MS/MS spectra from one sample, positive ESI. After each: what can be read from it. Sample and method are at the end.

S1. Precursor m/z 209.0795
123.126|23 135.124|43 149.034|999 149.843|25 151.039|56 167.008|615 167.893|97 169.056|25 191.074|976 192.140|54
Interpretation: Best ion formula, uncertain: C11H13O4+. This scan alone may not settle the call. Some main peaks are unassigned, so the spectrum may be mixed. RT = 1977 s

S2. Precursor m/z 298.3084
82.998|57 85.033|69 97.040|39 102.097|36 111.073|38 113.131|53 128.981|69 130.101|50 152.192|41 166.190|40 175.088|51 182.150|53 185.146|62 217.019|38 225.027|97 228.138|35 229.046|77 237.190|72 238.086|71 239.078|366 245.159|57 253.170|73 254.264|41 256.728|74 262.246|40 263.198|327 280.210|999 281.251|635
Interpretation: Best ion formula, uncertain: C19H40NO+. Some main peaks are unassigned, so the spectrum may be mixed. RT = 1984 s

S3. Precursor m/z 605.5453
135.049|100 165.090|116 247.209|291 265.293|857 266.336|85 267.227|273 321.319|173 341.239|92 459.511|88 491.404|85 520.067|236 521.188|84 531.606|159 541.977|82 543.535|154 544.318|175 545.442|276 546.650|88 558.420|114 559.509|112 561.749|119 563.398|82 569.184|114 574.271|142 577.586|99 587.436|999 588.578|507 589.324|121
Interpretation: The ion is C39H73O4+. This scan alone may not settle the call. RT = 1989 s

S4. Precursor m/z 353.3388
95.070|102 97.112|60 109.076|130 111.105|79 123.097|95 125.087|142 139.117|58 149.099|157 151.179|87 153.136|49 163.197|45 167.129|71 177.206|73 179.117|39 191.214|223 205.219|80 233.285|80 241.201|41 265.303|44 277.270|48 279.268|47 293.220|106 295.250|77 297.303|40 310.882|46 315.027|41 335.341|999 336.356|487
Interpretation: The ion is C23H45O2+. This scan alone may not settle the call. Some main peaks are unassigned, so the spectrum may be mixed. RT = 2007 s

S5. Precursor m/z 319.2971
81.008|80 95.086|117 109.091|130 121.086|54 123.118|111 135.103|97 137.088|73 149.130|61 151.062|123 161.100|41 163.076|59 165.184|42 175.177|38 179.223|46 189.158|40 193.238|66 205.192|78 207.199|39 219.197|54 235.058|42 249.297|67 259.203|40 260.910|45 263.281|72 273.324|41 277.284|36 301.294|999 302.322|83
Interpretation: The ion is C22H39O+. This scan alone may not settle the call. Some main peaks are unassigned, so the spectrum may be mixed. RT = 1935 s

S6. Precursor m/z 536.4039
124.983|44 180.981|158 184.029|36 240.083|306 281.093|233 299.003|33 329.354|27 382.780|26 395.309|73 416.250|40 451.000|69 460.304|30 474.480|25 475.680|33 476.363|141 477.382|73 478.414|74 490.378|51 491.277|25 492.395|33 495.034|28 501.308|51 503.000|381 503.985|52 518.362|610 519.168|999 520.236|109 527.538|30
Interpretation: The ion is C28H59NO6P+. This scan alone may not settle the call. RT = 1919 s

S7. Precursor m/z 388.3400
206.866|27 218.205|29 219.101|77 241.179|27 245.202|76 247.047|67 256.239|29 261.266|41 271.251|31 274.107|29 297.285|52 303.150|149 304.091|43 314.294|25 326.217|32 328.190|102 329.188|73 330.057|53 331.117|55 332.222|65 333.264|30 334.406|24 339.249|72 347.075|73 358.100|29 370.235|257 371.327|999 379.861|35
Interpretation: Best ion formula, uncertain: C22H46NO4+. This scan alone may not settle the call. Some main peaks are unassigned, so the spectrum may be mixed. RT = 2021 s

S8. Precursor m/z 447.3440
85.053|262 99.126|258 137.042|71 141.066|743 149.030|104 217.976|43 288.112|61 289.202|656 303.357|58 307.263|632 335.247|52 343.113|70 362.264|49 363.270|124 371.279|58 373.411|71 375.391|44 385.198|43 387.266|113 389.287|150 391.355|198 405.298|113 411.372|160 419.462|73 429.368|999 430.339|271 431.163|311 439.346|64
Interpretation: Best ion formula, uncertain: C28H47O4+. Some main peaks are unassigned, so the spectrum may be mixed. RT = 1998 s

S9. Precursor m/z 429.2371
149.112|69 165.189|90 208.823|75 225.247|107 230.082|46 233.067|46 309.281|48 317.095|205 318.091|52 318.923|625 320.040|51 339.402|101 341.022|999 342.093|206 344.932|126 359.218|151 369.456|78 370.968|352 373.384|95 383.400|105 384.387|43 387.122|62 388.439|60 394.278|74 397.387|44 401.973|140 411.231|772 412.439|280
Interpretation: Likely siloxane background ion. This scan alone may not settle the call. RT = 1979 s

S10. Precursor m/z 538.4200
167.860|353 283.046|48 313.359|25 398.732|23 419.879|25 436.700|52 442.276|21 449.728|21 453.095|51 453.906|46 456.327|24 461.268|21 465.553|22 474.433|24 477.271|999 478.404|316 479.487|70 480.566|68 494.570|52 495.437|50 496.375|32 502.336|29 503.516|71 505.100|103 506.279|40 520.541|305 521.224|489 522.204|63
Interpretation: The ion is C28H61NO6P+. This scan alone may not settle the call. RT = 1981 s

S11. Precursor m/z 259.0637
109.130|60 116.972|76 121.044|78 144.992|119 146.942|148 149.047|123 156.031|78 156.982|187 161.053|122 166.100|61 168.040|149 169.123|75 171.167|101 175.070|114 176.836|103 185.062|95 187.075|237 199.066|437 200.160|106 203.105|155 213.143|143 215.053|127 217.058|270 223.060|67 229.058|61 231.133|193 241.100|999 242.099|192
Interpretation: Unknown. RT = 1996 s

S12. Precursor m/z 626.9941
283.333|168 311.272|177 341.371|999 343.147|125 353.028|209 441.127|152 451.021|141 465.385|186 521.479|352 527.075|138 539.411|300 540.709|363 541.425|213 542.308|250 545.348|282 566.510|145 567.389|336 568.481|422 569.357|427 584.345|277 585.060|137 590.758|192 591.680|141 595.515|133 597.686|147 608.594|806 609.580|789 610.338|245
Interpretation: Likely inorganic or metal-containing ion. This scan alone may not settle the call. RT = 1882 s

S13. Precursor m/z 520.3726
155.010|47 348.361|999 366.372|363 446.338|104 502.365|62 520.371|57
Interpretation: Likely the lipid LPC O-19:2 (C27H54NO6P, [M+H]+). RT = 2015 s.
Peaks:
  m/z 155.010 C3H8O5P+
  m/z 348.361 C24H46N+
  m/z 366.372 C24H48NO+
  m/z 446.338 C24H49NO4P+
  m/z 502.365 C27H53NO5P+
  m/z 520.371 C27H55NO6P+ (precursor)

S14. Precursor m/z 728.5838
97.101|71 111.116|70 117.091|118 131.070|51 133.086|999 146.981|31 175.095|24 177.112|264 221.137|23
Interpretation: Tentatively CCCCCCCCCCCCCCCCCCOCCOCCOCCOCCOCCOCCOCCOCCOCCOCCO or a related isomer (C38H78O11, [M+NH4]+). Class: Organooxygen compounds. RT = 1941 s.
Candidates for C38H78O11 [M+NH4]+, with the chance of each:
  CCCCCCCCCCCCCCCCCCOCCOCCOCCOCCOCCOCCOCCOCCOCCOCCO 63%
  something else 37%
Peaks:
  m/z 97.101 C7H13+
  m/z 111.116 C8H15+
  m/z 117.091 C6H13O2+
  m/z 131.070 C6H11O3+

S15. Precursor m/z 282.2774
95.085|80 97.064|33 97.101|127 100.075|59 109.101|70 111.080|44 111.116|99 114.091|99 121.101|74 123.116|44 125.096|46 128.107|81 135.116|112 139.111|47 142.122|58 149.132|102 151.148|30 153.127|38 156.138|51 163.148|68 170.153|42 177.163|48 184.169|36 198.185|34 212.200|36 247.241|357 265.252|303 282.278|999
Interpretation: Tentatively the lipid FA 18:1 amide (C18H35NO, [M+H]+). RT = 1913 s.
Peaks:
  m/z 95.085 C7H11+
  m/z 97.064 C6H9O+
  m/z 97.101 C7H13+
  m/z 100.075 C5H10NO+
  m/z 109.101 C8H13+
  m/z 111.080 C7H11O+
  m/z 111.116 C8H15+
  m/z 114.091 C6H12NO+
  m/z 121.101 C9H13+
  m/z 123.116 C9H15+
  m/z 125.096 C8H13O+
  m/z 128.107 C7H14NO+
  m/z 135.116 C10H15+
  m/z 139.111 C9H15O+
  m/z 142.122 C8H16NO+
  m/z 149.132 C11H17+
  m/z 151.148 C11H19+
  m/z 153.127 C10H17O+
  m/z 156.138 C9H18NO+
  m/z 170.153 C10H20NO+
  m/z 184.169 C11H22NO+
  m/z 198.185 C12H24NO+
  m/z 212.200 C13H26NO+
  m/z 247.241 C18H31+
  m/z 265.252 C18H33O+
  m/z 282.278 C18H36NO+ (precursor)

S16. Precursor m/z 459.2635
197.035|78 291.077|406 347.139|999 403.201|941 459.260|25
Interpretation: Best ion formula, uncertain: C27H40O4P+. RT = 1916 s.
Peaks:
  m/z 197.035 C9H10O3P+
  m/z 291.077 C15H16O4P+
  m/z 347.139 C19H24O4P+
  m/z 403.201 C23H32O4P+
  m/z 459.260 C27H40O4P+ (precursor)

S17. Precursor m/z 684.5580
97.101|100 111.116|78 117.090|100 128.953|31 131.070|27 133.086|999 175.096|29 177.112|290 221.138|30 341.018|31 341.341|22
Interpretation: Tentatively CCCCCCCCCCCCCCCCCCOCCOCCOCCOCCOCCOCCOCCOCCOCCO or a related isomer (C36H74O10, [M+NH4]+). Class: Organooxygen compounds. RT = 1981 s.
Candidates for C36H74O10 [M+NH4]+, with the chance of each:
  CCCCCCCCCCCCCCCCCCOCCOCCOCCOCCOCCOCCOCCOCCOCCO 62%
  something else 38%
Peaks:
  m/z 97.101 C7H13+
  m/z 111.116 C8H15+
  m/z 117.090 C6H13O2+

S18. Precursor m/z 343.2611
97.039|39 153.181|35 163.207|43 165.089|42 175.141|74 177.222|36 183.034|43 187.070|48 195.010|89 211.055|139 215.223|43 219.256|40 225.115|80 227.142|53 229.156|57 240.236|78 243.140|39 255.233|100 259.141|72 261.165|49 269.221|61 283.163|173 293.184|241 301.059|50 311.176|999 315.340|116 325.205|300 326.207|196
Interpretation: Best ion formula, uncertain: C23H35O2+. This scan alone may not settle the call. Some main peaks are unassigned, so the spectrum may be mixed. RT = 1890 s

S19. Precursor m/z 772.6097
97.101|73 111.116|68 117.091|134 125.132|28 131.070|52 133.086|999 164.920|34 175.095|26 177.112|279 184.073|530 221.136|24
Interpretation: Fragments with one fitting formula: 133.086 C6H13O3+, 131.070 C6H11O3+, 117.091 C6H13O2+, 111.116 C8H15+, 97.101 C7H13+. RT = 1906 s

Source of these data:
Species: Homo sapiens
MS platform: LTQ Orbitrap Velos
Material: Calu-3 2B4 cells
Treatment: MERS-CoV delta35 mutant infection
Time: 0 hours
Method: lipidomics, positive mode
Project: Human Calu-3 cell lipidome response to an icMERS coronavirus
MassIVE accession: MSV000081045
